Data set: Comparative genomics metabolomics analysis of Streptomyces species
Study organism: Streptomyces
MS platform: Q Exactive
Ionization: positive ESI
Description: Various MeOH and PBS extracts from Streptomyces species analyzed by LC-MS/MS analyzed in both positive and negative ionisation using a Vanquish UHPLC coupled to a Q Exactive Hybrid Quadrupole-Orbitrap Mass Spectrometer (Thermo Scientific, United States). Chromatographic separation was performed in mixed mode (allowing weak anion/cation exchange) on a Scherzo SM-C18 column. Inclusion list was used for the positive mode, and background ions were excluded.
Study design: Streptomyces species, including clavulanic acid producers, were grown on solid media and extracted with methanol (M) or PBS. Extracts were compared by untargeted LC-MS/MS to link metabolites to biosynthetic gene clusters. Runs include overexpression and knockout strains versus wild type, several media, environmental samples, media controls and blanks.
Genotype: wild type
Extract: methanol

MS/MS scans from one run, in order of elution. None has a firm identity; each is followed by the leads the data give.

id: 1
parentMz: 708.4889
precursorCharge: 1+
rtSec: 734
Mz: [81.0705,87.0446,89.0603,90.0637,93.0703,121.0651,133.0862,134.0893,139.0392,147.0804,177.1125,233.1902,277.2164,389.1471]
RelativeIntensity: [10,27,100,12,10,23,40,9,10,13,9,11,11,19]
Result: Best ion formula, uncertain: C36H70NO12+. The call may need more than this one scan.
Fragment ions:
- 81.0705 = C6H9+
- 87.0446 = C4H7O2+
- 89.0603 = C4H9O2+
- 93.0703 = C7H9+
- 121.0651 = C8H9O+
- 133.0862 = C6H13O3+
- 139.0392 = C7H7O3+
- 147.0804 = C10H11O+
- 177.1125 = C8H17O4+
- 233.1902 = C16H25O+
- 277.2164 = C18H29O2+
Structure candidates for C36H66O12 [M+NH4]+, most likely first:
- CCCCCCCCc1ccc(OCCOCCOCCOCCOCCOCCOCCOCCOCCOCCOCCO)cc1 (15%)
- Octoxynol-11, CC(C)(C)CC(C)(C)c1ccc(OCCOCCOCCOCCOCCOCCOCCOCCOCCOCCOCCO)cc1 (10%)
- other (75%)

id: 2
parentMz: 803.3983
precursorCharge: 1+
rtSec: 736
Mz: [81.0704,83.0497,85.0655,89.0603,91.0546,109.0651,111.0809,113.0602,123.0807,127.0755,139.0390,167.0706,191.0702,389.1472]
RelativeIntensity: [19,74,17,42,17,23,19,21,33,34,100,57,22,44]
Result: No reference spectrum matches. Formula: undetermined. Low-mass fragments fit 167.0706 C9H11O3+, 139.0390 C7H7O3+, 127.0755 C7H11O2+, 123.0807 C8H11O+, 113.0602 C6H9O2+, 111.0809 C7H11O+, 109.0651 C7H9O+, 91.0546 C7H7+, 89.0603 C4H9O2+, 83.0497 C5H7O+, 81.0704 C6H9+. Often a marker: 91.0546 (benzyl or tropylium), 89.0603 (polyethylene glycol unit); isomers are possible.

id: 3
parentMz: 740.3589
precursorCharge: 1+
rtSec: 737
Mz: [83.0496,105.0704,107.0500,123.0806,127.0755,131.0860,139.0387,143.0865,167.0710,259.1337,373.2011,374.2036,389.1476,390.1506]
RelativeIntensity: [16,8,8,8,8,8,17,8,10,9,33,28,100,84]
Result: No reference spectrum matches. Candidate ion formulas, none certain: C31H60NNaO15P+ 0.08. Low-mass fragments fit 167.0710 C9H11O3+, 139.0387 C7H7O3+, 131.0860 C10H11+, 127.0755 C7H11O2+, 123.0806 C8H11O+, 105.0704 C8H9+, 83.0496 C5H7O+.

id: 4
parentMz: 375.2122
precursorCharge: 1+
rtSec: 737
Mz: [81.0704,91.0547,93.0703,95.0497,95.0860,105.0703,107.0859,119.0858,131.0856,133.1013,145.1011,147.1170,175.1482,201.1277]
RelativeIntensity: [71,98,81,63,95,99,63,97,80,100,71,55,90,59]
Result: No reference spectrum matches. Candidate ion formulas, none certain: C17H31N2O7+ 0.54. If C17H31N2O7+: fragments: 201.1277 C14H17O+, 175.1482 C13H19+, 147.1170 C11H15+, 145.1011 C11H13+, 133.1013 C10H13+, 131.0856 C10H11+, 119.0858 C9H11+, 107.0859 C8H11+, 105.0703 C8H9+, 95.0860 C7H11+, 95.0497 C6H7O+, 93.0703 C7H9+, 91.0547 C7H7+, 81.0704 C6H9+.

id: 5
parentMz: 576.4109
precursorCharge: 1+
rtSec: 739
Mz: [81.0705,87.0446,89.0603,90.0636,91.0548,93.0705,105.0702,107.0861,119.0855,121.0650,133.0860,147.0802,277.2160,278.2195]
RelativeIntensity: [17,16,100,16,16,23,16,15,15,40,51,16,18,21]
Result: [M+NH4]+ of C30H54O9; a weak lead is CCCCCCCCc1ccc(OCCOCCOCCOCCOCCOCCOCCOCCO)cc1 or something close to it. This scan alone may not settle the call.
Fragment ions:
- 81.0705 = C6H9+
- 87.0446 = C4H7O2+
- 89.0603 = C4H9O2+
- 91.0548 = C7H7+
- 93.0705 = C7H9+
- 105.0702 = C8H9+
- 107.0861 = C8H11+
- 119.0855 = C9H11+
- 121.0650 = C8H9O+
- 133.0860 = C6H13O3+
- 147.0802 = C10H11O+
- 277.2160 = C18H29O2+
Structure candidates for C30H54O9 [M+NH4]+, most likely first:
- Anapoe-X-114, CC(C)(C)CC(C)(C)c1ccc(OCCOCCOCCOCCOCCOCCOCCOCCO)cc1 (30%)
- CCCCCCCCc1ccc(OCCOCCOCCOCCOCCOCCOCCOCCO)cc1 (10%)
- other (60%)

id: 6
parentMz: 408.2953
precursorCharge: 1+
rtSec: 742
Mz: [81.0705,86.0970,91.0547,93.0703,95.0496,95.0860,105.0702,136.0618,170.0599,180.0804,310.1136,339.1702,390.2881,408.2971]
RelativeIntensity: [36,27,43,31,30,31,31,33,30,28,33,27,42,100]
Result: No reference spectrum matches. Formula: undetermined. Low-mass fragments fit 136.0618 C5H6N5+, 105.0702 C8H9+, 95.0860 C7H11+, 95.0496 C6H7O+, 93.0703 C7H9+, 91.0547 C7H7+, 86.0970 C5H12N+, 81.0705 C6H9+. Often a marker: 136.0618 (protonated adenine), 91.0547 (benzyl or tropylium), 86.0970 (leucine or isoleucine immonium); isomers are possible.

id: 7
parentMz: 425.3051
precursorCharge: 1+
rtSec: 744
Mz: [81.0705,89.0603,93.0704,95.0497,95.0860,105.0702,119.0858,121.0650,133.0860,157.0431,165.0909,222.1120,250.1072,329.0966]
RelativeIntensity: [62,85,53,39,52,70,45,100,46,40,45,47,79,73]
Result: Best ion formula, uncertain: C28H41O3+.
Fragment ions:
- 81.0705 = C6H9+
- 93.0704 = C7H9+
- 95.0497 = C6H7O+
- 95.0860 = C7H11+
- 105.0702 = C8H9+
- 119.0858 = C9H11+
- 121.0650 = C8H9O+
- 165.0909 = C10H13O2+

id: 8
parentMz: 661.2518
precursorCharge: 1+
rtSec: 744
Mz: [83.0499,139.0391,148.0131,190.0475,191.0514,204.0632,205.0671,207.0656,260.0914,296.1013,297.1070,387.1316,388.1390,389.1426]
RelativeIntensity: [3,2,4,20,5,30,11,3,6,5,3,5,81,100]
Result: Best ion formula, uncertain: C37H38N2NaO8+.
Fragment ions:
- 190.0475 = C8H9NNaO3+
- 204.0632 = C9H11NNaO3+
- 260.0914 = C14H14NO4+
- 387.1316 = C21H20N2NaO4+
- 388.1390 = C20H22NO7+
- 389.1426 = C27H19NO2+•
Structure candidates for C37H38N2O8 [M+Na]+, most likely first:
- Secantioquine, COc1cc2c(cc1Oc1c(O)c(OC)cc3c1C(Cc1ccc(OC)c(-c4cc(C=O)ccc4O)c1)N(C)CC3)C(=O)N(C)CC2 (38%)
- other (62%)
